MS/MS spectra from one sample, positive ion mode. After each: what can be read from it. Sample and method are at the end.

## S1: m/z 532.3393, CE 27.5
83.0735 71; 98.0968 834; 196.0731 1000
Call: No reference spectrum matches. Formula candidates: C27H51NO7P+ 0.46. Small ions: 98.0968 C6H12N+.

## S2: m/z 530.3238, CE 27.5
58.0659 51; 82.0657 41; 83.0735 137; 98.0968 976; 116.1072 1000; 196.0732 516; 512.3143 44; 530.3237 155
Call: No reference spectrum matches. Formula candidates: C27H49NO7P+ 0.88. If right, neutral C27H48NO7P, [M+H]+. Under C27H49NO7P+: assigned ions: 512.3143 C27H47NO6P+, 196.0732 C6H15NO4P+, 116.1072 C6H14NO+, 98.0968 C6H12N+, 82.0657 C5H8N+, 58.0659 C3H8N+.

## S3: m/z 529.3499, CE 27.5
55.0550 17 = C4H7+; 67.0549 40 = C5H7+; 79.0549 22 = C6H7+; 81.0706 33 = C6H9+; 91.0546 11 = C7H7+; 93.0705 19 = C7H9+; 95.0861 21 = C7H11+; 107.0860 8 = C8H11+; 109.1015 12 = C8H13+; 121.1014 10 = C9H13+; 195.0988 58 = C9H16NaO3+; 251.1253 30 = C12H20NaO4+; 335.2574 9; 529.3492 1000 = C30H50NaO6+ (precursor)
Call: Ion formula probably C30H50NaO6+.

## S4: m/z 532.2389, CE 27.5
67.0549 128 = C5H7+; 69.0342 74 = C4H5O+; 70.0659 217; 91.0547 85 = C7H7+; 93.0703 235 = C7H9+; 95.0496 1000 = C6H7O+; 97.0288 121 = C5H5O2+; 105.0703 80 = C8H9+; 113.0598 235 = C6H9O2+; 119.0861 74 = C9H11+; 133.1010 101 = C10H13+; 185.0960 139 = C13H13O+; 231.1384 246 = C15H19O2+; 249.1489 71 = C15H21O3+
Call: Ion formula probably C24H38NO12+. Estimated probability 0.60.

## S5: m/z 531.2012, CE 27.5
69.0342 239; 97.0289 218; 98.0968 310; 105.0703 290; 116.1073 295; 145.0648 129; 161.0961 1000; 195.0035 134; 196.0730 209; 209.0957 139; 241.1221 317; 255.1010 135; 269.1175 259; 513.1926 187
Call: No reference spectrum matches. Formula candidates: C23H35N2O10S+ 0.13. Mass differences fit H2O to 513.1926. Small ions: 116.1073 C6H14NO+, 105.0703 C8H9+, 98.0968 C6H12N+, 97.0289 C5H5O2+.

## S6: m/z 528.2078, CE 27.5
71.0499 683 = C4H7O+; 85.0288 227 = C4H5O2+; 97.0287 214 = C5H5O2+; 99.0444 1000 = C5H7O2+; 109.0286 199 = C6H5O2+; 119.0857 252 = C9H11+; 127.0390 262 = C6H7O3+; 147.0804 337 = C10H11O+; 149.0964 202 = C10H13O+; 199.1116 365 = C14H15O+; 227.1048 181; 241.1222 224 = C16H17O2+; 242.1256 354; 245.1172 235 = C15H17O3+
Call: Ion formula probably C24H34NO12+. Estimated probability 0.84.

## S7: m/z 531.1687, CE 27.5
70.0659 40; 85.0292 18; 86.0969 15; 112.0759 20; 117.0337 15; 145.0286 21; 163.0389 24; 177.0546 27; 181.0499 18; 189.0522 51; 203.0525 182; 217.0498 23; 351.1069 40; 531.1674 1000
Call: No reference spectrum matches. No confident formula. Mass differences fit C6H12O6 to 351.1069. Small ions: 112.0759 C6H10NO+, 86.0969 C5H12N+.

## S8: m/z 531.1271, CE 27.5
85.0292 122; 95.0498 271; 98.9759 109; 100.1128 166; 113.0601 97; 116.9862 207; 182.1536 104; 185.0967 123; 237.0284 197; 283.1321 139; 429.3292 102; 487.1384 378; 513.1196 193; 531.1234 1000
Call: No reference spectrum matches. No confident formula. Mass differences fit CO2 to 487.1384. Small ions: 113.0601 C6H9O2+, 95.0498 C6H7O+.

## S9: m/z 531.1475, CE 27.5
221.1289 54; 227.0526 62 = C8H12NaO6+; 265.0834 45 = C15H14NaO3+; 271.0424 139 = C9H12NaO8+; 283.0945 77 = C15H16NaO4+; 427.1365 208 = C21H24NaO8+; 445.1469 43 = C21H26NaO9+; 469.1467 531 = C23H26NaO9+; 470.1512 50; 487.1568 269 = C23H28NaO10+; 513.1364 1000 = C24H26NaO11+; 514.1389 56; 531.1465 337 = C24H28NaO12+ (precursor)
Call: Ion formula probably C24H28NaO12+. Estimated probability 0.73.

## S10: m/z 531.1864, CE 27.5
69.0342 86 = C4H5O+; 81.0341 98 = C5H5O+; 85.0291 215 = C4H5O2+; 87.0083 88 = C3H3O3+; 109.0285 71 = C6H5O2+; 121.0650 112 = C8H9O+; 127.0390 172 = C6H7O3+; 133.0652 91 = C9H9O+; 135.0441 1000 = C8H7O2+; 145.0495 64 = C6H9O4+; 147.0804 137 = C10H11O+; 175.0755 406 = C11H11O2+; 265.1228 67 = C18H17O2+; 283.1327 607 = C18H19O3+
Call: Ion formula probably C27H31O11+. Estimated probability 0.80.

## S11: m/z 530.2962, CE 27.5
79.0549 297 = C6H7+; 81.0705 1000 = C6H9+; 93.0704 368 = C7H9+; 105.0702 210 = C8H9+; 131.0857 535 = C10H11+; 145.1012 203 = C11H13+; 147.1168 393 = C11H15+; 159.1170 285 = C12H15+; 173.1325 315 = C13H17+; 185.1324 314 = C14H17+; 217.1223 372 = C14H17O2+; 239.1792 276 = C18H23+; 257.1899 462 = C18H25O+; 285.1846 477 = C19H25O2+
Call: Ion formula probably C26H44NO10+. Estimated probability 0.84.

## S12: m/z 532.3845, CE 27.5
57.0707 660 = C4H9+ (piece *C(C)(C)C); 89.0603 1000; 93.0705 105 = C7H9+; 121.0650 426 = C8H9O+; 133.0859 570; 147.0804 122 = C10H11O+; 165.0910 215 = C10H13O2+; 177.1122 265; 209.1170 133 = C12H17O3+; 233.1896 204 = C16H25O+ (piece *CCOc1ccc(C(C)(C)CC(C)(C)C)cc1); 277.2160 322 = C18H29O2+ (piece *CCOCCOc1ccc(C(C)(C)CC(C)(C)C)cc1); 321.2420 118; 403.2321 358 = C20H35O8+ (piece *c1ccc(OCCOCCOCCOCCOCCOCCOCCO)cc1); 515.3571 224 = C28H51O8+
Call: Likely CC(C)(C)CC(C)(C)c1ccc(OCCOCCOCCOCCOCCOCCOCCO)cc1 (C28H50O8, [M+NH4]+). Estimated probability 0.75.
Structure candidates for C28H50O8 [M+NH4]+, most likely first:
0.75 CC(C)(C)CC(C)(C)c1ccc(OCCOCCOCCOCCOCCOCCOCCO)cc1
0.25 other

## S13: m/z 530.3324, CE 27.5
55.0551 340 = C4H7+; 67.0550 1000 = C5H7+; 69.0706 234 = C5H9+; 79.0549 406 = C6H7+; 81.0705 764 = C6H9+; 83.0862 231 = C6H11+; 91.0548 280 = C7H7+; 93.0704 417 = C7H9+; 95.0860 217 = C7H11+; 107.0859 291 = C8H11+; 109.1015 438 = C8H13+; 195.0032 220; 229.1432 391 = C12H21O4+; 269.1744 451 = C15H25O4+
Call: C27H48NO9+; most likely C27H44O9 as [M+NH4]+. No structure assigned. Estimated probability 0.81.

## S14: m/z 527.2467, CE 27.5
79.0549 11 = C6H7+; 85.0292 17 = C4H5O2+; 245.0633 32 = C8H14NaO7+; 261.1836 17 = C15H26NaO2+; 279.1229 20 = C15H19O5+; 279.1926 74 = C15H28NaO3+; 289.0534 38 = C9H14NaO9+; 365.1064 24 = C12H22NaO11+; 441.2454 65 = C21H38NaO8+; 465.2482 65 = C23H38NaO8+; 483.2565 256 = C23H40NaO9+; 484.2552 14; 509.2363 201 = C24H38NaO10+; 527.2459 1000 = C24H40NaO11+ (precursor)
Call: C24H40NaO11+; most likely C24H40O11 as [M+Na]+. No structure assigned. Estimated probability 0.72.

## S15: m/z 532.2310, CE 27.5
81.0705 17 = C6H9+; 85.0291 18 = C4H5O2+; 93.0704 21 = C7H9+; 95.0497 60 = C6H7O+; 97.0293 15 = C5H5O2+; 113.0599 16 = C6H9O2+; 119.0858 16 = C9H11+; 231.1389 14 = C15H19O2+; 370.1360 14; 472.2095 348 = C27H31NNaO5+; 532.2305 1000 = C29H35NNaO7+ (precursor)
Call: Ion formula probably C29H35NNaO7+. Estimated probability 0.81.
Structure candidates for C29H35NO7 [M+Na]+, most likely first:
0.14 C=CCN(C=C1C(=O)OC(OC)C2(C)C1=C(O)C(=O)C1=C2C(OC(C)=O)CC2(C)C(=C)CCC12)CC=C
0.07 C=CCN(C=C1C(=O)OC(CC)C2(C)C1=C(O)C(=O)C1=C2C(OC(C)=O)CC2(C)C(=O)CCC12)CC=C
0.79 other

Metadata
Organism listed for the study: Leonurus japonicus
MS platform: Q Exactive
Project: Reference metabolome of Leonurus japonicus, several tissues, redundant spectra removed
